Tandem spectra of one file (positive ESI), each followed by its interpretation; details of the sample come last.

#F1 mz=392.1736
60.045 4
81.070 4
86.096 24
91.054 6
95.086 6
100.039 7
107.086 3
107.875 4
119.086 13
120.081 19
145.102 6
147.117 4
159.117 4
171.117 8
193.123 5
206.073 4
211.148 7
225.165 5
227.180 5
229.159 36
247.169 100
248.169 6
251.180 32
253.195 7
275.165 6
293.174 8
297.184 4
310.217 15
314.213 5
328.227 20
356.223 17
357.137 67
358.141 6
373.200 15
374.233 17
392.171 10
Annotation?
Best ion formula, uncertain: C17H30NO7S+. Another ion of the same compound would help confirm this. (p = 0.90). Eluted at 207 s.
Annotated peaks: 86.096 C5H12N+; 91.054 C7H7+; 95.086 C7H11+; 100.039 C4H6NO2+; 119.086 C9H11+; 120.081 C8H10N+; 145.102 C11H13+; 147.117 C11H15+; 159.117 C12H15+; 171.117 C13H15+; 193.123 C12H17O2+ loss of C5H13NO5S; 211.148 C16H19+ loss of CH11NO7S; 229.159 C16H21O+ loss of CH9NO6S; 247.169 C16H23O2+ loss of CH7NO5S; 293.174 C17H25O4+ loss of H5NO3S; 357.137 C17H25O6S+ loss of H2O + NH3; 392.171 C17H30NO7S+ precursor

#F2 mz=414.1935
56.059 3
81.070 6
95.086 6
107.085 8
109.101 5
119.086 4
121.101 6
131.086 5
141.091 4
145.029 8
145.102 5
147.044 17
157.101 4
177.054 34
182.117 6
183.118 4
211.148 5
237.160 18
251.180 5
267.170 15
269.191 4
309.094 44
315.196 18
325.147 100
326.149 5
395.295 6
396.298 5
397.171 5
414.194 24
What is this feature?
C20H32NO6S+; most likely C20H28O6S as [M+NH4]+. No structure assigned. This scan alone may not settle the call. (p = 0.79). Eluted at 212 s.
Annotated peaks: 81.070 C6H9+; 95.086 C7H11+; 107.085 C8H11+; 109.101 C8H13+; 121.101 C9H13+; 131.086 C10H11+; 141.091 C8H13O2+; 145.029 C9H5O2+; 145.102 C11H13+; 147.044 C9H7O2+; 157.101 C12H13+; 177.054 C10H9O3+; 182.117 C10H16NO2+; 211.148 C16H19+; 251.180 C19H23+ loss of CH9NO6S; 269.191 C19H25O+ loss of CH7NO5S; 315.196 C20H27O3+ loss of H5NO3S; 325.147 C17H25O4S+ loss of C3H7NO2; 414.194 C20H32NO6S+ precursor

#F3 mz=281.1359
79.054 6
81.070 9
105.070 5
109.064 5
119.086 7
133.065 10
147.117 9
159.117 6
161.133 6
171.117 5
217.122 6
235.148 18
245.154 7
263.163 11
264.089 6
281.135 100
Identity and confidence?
Best ion formula, uncertain: C13H22NaO5+. Another ion of the same compound would help confirm this. (p = 0.83). Eluted at 210 s.
Annotated peaks: 79.054 C6H7+; 81.070 C6H9+; 105.070 C8H9+ loss of C5H13NaO5; 109.064 C7H9O+ loss of C6H13NaO4; 119.086 C9H11+ loss of C4H11NaO5; 133.065 C9H9O+ loss of C4H13NaO4; 147.117 C11H15+ loss of C2H7NaO5; 159.117 C12H15+ loss of CH7NaO5; 161.133 C12H17+ loss of CH5NaO5; 281.135 C13H22NaO5+ precursor

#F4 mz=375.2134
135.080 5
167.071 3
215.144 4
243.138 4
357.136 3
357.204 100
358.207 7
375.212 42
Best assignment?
[M+Na]+ of C20H32O5; a weak lead is Prostaglandin E2, CCCCCC(O)C=CC1C(O)CC(=O)C1CC=CCCCC(=O)O or something close to it. (p = 0.59). Eluted at 213 s.
Annotated peaks: 135.080 C9H11O+; 357.204 C20H30NaO4+ loss of H2O; 375.212 C20H32NaO5+ precursor
Possible structures for C20H32O5 [M+Na]+ (probability): Prostaglandin E2, CCCCCC(O)C=CC1C(O)CC(=O)C1CC=CCCCC(=O)O (34%); PGI2, CCCCCC(O)C=CC1C(O)CC2OC(=CCCCC(=O)O)CC21 (34%); Prostaglandin H2, CCCCCC(O)C=CC1C2CC(OO2)C1CC=CCCCC(=O)O (7%); other (25%)

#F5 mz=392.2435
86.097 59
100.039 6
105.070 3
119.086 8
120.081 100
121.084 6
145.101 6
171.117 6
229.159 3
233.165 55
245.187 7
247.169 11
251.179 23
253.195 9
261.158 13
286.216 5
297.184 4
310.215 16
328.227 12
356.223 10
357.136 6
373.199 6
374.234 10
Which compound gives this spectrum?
C22H34NO5+; most likely C22H33NO5 as [M+H]+. No structure assigned. This scan alone may not settle the call. (p = 0.77). Eluted at 208 s.
Annotated peaks: 86.097 C5H12N+; 100.039 C4H6NO2+; 119.086 C9H11+; 120.081 C8H10N+; 145.101 C11H13+; 171.117 C13H15+; 247.169 C16H23O2+ loss of C6H11NO3; 251.179 C19H23+ loss of C3H11NO5; 253.195 C19H25+ loss of C3H9NO5; 286.216 C19H28NO+ loss of C3H6O4; 328.227 C21H30NO2+ loss of CH2O2 + H2O; 356.223 C22H30NO3+ loss of 2 H2O; 374.234 C22H32NO4+ loss of H2O

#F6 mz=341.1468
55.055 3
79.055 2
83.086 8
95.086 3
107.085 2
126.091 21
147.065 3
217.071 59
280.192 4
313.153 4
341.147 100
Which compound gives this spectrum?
Best ion formula, uncertain: C17H22N2NaO4+. This scan alone may not settle the call. (p = 0.80). Eluted at 211 s.
Annotated peaks: 55.055 C4H7+; 83.086 C6H11+; 95.086 C7H11+; 126.091 C7H12NO+; 147.065 C6H11O4+ loss of C11H11N2Na; 217.071 C10H12NNaO3+•; 313.153 C16H22N2NaO3+ loss of CO; 341.147 C17H22N2NaO4+ precursor

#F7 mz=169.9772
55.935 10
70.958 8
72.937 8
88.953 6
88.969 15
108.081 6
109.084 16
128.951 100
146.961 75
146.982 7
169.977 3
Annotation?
Reads as inorganic or metal-containing ion. (p = 0.80). Eluted at 209 s.

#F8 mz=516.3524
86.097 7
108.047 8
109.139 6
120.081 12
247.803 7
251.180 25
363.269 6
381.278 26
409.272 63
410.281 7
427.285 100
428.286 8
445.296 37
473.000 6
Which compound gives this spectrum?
C27H50NO8+; most likely C27H46O8 as [M+NH4]+. No structure assigned. Likely class: Steroids and steroid derivatives. (p = 0.85). Eluted at 210 s.
Annotated peaks: 251.180 C19H23+; 381.278 C26H37O2+ loss of CH13NO6; 427.285 C27H39O4+ loss of H11NO4; 445.296 C27H41O5+ loss of H9NO3

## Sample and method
Sample origin: Rattus norvegicus
Acquired on: Q Exactive
Preparation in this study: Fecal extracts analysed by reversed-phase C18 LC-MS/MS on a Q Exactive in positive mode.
Treatment: control diet
Material: feces
Setting: chronic disruption of rhythms
Title: ONR Primary - Rat - fecal
Keywords: ONR, Stool, metabolomics, sleep, GNPS
Accession: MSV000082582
